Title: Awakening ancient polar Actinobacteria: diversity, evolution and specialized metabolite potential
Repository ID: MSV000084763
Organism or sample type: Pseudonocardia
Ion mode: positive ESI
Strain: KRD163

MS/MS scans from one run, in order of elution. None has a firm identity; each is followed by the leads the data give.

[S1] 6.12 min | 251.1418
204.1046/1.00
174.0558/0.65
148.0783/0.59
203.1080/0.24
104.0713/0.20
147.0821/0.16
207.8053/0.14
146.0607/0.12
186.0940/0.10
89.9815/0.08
Low-mass fragments fit 104.0713 C4H10NO2+.

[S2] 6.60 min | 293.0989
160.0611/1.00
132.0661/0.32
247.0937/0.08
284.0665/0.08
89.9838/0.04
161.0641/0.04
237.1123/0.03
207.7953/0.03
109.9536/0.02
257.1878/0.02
Ion formula probably C10H17N2O8+. The call may need more than this one scan. Confidence 0.65.
Chance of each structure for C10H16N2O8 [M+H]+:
  EDTA, O=C(O)CN(CCN(CC(=O)O)CC(=O)O)CC(=O)O: 0.42
  other: 0.58
Peaks:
  132.0661 = C5H10NO3+
  160.0611 = C6H10NO4+
  247.0937 = C9H15N2O6+ loss of CH2O2

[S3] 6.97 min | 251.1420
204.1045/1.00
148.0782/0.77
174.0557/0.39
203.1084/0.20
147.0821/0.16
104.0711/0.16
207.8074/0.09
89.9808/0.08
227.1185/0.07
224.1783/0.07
Low-mass fragments fit 104.0711 C4H10NO2+.

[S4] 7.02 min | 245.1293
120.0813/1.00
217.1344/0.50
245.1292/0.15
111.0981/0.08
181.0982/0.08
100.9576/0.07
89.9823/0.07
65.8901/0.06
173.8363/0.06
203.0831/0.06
Ion C14H17N2O2+, likely [M+H]+ of C14H16N2O2; structure open. Likely class: Carboxylic acids and derivatives. Confidence 0.78.
Chance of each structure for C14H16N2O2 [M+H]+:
  cyclo(L-Phe-D-Pro), O=C1NC(Cc2ccccc2)C(=O)N2CCCC12: 0.30
  CC1C(=O)N2CCCC2C(=O)N1c1ccccc1: 0.05
  other: 0.65
Peaks:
  120.0813 = C8H10N+
  181.0982 = C9H13N2O2+ loss of C5H4
  217.1344 = C13H17N2O+ loss of CO
  245.1292 = C14H17N2O2+ precursor

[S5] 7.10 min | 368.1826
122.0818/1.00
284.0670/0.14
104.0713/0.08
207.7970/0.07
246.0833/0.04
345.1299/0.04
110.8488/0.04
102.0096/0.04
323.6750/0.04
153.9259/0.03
Low-mass fragments fit 122.0818 C4H12NO3+, 104.0713 C4H10NO2+. Ranked ion formulas (unconfirmed): C17H26N3O6+ 0.18.

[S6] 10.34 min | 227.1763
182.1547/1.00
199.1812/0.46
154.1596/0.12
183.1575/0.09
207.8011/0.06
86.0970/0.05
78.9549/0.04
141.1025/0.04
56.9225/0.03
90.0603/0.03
Ion C12H23N2O2+, likely [M+H]+ of C12H22N2O2; structure open. Likely class: Carboxylic acids and derivatives. A better scan would help confirm this. Confidence 0.72.
Chance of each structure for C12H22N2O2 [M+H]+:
  Cyclo-(Leu-Ile), CCC(C)C1N=C(O)C(CC(C)C)N=C1O: 0.28
  Cyclo(L-leucyl-leucyl), CC(C)CC1NC(=O)C(CC(C)C)NC1=O: 0.11
  other: 0.61
Peaks:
  86.0970 = C5H12N+
  154.1596 = C10H20N+ loss of C2H3NO2
  182.1547 = C11H20NO+ loss of CH3NO
  199.1812 = C11H23N2O+ loss of CO

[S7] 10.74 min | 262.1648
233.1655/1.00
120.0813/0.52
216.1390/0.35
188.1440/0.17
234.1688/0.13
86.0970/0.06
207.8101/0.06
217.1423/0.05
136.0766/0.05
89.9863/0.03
Low-mass fragments fit 120.0813 C8H10N+, 86.0970 C5H12N+. Possible markers: 120.0813 (phenylalanine immonium).

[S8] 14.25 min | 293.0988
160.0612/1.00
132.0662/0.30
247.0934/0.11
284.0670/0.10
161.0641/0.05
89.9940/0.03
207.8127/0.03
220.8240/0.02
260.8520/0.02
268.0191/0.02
Tentatively EDTA, O=C(O)CN(CCN(CC(=O)O)CC(=O)O)CC(=O)O (C10H16N2O8, [M+H]+). The call may need more than this one scan. Confidence 0.50.
Chance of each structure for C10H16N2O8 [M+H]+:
  EDTA, O=C(O)CN(CCN(CC(=O)O)CC(=O)O)CC(=O)O: 0.50
  O=CC(O)N(CCN(CC(=O)O)CC(=O)O)CC(=O)O: 0.03
  other: 0.47
Peaks:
  132.0662 = C5H10NO3+
  160.0612 = C6H10NO4+
  247.0934 = C9H15N2O6+ loss of CH2O2

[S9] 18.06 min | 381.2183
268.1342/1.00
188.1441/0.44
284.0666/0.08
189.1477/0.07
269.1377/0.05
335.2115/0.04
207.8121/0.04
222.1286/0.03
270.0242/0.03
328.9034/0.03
Ranked ion formulas (unconfirmed): C23H29N2O3+ 0.80. The first would be C23H28N2O3 as [M+H]+. Under C23H29N2O3+: peaks explained: 335.2115 C22H27N2O+, 268.1342 C17H18NO2+, 188.1441 C13H18N+.

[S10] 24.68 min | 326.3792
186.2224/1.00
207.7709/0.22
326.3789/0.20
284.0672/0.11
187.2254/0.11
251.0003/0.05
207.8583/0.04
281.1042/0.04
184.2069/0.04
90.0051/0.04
Ion C22H48N+, likely [M]+ of C22H48N; structure open. Likely class: Organonitrogen compounds. Confidence 0.97.
Chance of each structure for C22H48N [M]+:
  Didecyl-dimethylammonium, CCCCCCCCCC[N+](C)(C)CCCCCCCCCC: 0.30
  other: 0.70
Peaks:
  186.2224 = C12H28N+
  326.3789 = C22H48N+ precursor

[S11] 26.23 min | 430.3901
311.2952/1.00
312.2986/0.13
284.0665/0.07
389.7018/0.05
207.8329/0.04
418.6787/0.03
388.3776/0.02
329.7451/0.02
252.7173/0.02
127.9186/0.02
Ranked ion formulas (unconfirmed): C25H52NO4+ 0.16.

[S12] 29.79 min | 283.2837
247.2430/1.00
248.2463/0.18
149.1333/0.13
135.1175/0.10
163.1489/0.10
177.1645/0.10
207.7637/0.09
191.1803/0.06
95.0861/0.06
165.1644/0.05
Composition C18H36NO+; not identified further. The selected precursor is its M+1 isotope peak. Confidence 0.97.

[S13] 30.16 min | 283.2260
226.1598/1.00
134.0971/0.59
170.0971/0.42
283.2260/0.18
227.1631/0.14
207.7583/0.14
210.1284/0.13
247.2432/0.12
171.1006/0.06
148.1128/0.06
Ion C20H28N+, likely [M+H]+ of C20H27N; structure open. Likely class: Benzene and substituted derivatives. The selected precursor is its M+1 isotope peak. Confidence 0.92.

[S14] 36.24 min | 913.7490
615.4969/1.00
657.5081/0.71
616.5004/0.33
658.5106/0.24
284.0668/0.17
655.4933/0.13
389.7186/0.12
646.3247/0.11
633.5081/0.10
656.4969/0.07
Ion formula probably C55H102NaO8+. Confidence 0.61.
Peaks:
  615.4969 = C37H68NaO5+
  655.4933 = C39H68NaO6+
  657.5081 = C39H70NaO6+

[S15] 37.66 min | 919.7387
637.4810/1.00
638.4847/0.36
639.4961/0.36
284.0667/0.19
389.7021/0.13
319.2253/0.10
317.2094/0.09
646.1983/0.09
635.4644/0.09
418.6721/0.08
Ion formula probably C57H100NaO7+. Another ion of the same compound would help confirm this. Confidence 0.60.
Peaks:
  317.2094 = C18H30NaO3+
  319.2253 = C18H32NaO3+
  635.4644 = C39H64NaO5+
  637.4810 = C39H66NaO5+
  639.4961 = C39H68NaO5+

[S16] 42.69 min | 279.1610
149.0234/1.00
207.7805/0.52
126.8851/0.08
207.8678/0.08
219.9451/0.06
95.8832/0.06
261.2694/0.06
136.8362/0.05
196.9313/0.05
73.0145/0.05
[M+H]+ of C16H22O4; a weak lead is Dibutyl phthalate, CCCCOC(=O)c1ccccc1C(=O)OCCCC or something close to it. Likely class: Benzene and substituted derivatives. A better scan would help confirm this. Confidence 0.54.
Chance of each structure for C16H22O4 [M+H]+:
  Dibutyl phthalate, CCCCOC(=O)c1ccccc1C(=O)OCCCC: 0.31
  Butyl isobutyl phthalate, CCCCOC(=O)c1ccccc1C(=O)OCC(C)C: 0.07
  Diisobutyl phthalate, CC(C)COC(=O)c1ccccc1C(=O)OCC(C)C: 0.05
  Octyl hydrogen phthalate, CCCCCCCCOC(=O)c1ccccc1C(=O)O: 0.04
  other: 0.53
Peaks:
  149.0234 = C8H5O3+
